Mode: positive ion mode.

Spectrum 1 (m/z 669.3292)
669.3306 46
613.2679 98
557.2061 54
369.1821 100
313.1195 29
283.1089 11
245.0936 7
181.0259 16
Mass differences fit C4H8 to 613.2679. Tentative formulas, best first: C34H55O9P2+ 0.19. Observed at 8.2 min.

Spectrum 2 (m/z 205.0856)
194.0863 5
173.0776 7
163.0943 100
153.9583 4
Tentative composition C12H13O3+. This scan alone may not settle the call. Observed at 8.3 min.

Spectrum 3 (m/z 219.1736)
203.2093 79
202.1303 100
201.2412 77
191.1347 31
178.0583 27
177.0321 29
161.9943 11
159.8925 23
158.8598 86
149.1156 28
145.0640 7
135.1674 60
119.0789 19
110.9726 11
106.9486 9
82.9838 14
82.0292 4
Tentative composition C15H23O+. This scan alone may not settle the call. Much of the strong signal is not assigned to this ion. Observed at 8.4 min.

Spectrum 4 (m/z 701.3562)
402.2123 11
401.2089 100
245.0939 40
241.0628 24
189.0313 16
Tentative composition C35H59O10P2+. Observed at 8.4 min.
Peaks:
189.0313 C7H10O4P+
241.0628 C11H14O4P+
245.0939 C11H18O4P+
401.2089 C20H34O6P+

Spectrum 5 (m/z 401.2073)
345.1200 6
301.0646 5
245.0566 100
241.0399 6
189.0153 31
Tentative composition C22H34KO4+. Another ion of the same compound would help confirm this. Observed at 8.7 min.
Peaks:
245.0566 C12H14KO3+

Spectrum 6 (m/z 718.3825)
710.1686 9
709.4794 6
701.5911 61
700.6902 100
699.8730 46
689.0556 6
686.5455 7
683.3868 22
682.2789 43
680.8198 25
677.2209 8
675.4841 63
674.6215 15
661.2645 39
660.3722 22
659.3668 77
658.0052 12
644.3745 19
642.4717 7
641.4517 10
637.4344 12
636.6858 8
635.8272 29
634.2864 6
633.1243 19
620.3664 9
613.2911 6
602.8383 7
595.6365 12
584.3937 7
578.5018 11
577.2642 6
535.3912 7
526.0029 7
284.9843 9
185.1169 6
Tentative composition C35H62NO10P2+. Another ion of the same compound would help confirm this. Much of the strong signal is not assigned to this ion. Observed at 8.7 min.

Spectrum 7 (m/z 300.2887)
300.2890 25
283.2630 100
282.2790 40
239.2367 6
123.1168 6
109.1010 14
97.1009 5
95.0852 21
[M+H]+ of C18H37NO2; probably Palmitoylethanolamide, CCCCCCCCCCCCCCCC(=O)NCCO or a near isomer. Likely class: Organonitrogen compounds. Observed at 8.9 min.
Candidates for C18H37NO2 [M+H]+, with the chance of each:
Palmitoylethanolamide, CCCCCCCCCCCCCCCC(=O)NCCO 0.75
2-aminoethyl hexadecanoate, CCCCCCCCCCCCCCCC(=O)OCCN 0.04
none of these 0.21
Peaks:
95.0852 C7H11+
97.1009 C7H13+
109.1010 C8H13+
123.1168 C9H15+
239.2367 C16H31O+ (C2H7NO lost)
282.2790 C18H36NO+ (H2O lost)
283.2630 C18H35O2+ (NH3 lost)
300.2890 precursor

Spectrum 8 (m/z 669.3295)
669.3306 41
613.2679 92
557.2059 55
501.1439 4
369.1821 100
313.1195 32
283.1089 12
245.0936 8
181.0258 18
Mass differences fit C4H8 to 613.2679. Tentative formulas, best first: C34H55O9P2+ 0.28. Observed at 8.9 min.

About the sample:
MS platform: LTQ Velos ETD
Method: lipidomics LC-MS/MS positive mode
Run type: pooled QC
Dataset: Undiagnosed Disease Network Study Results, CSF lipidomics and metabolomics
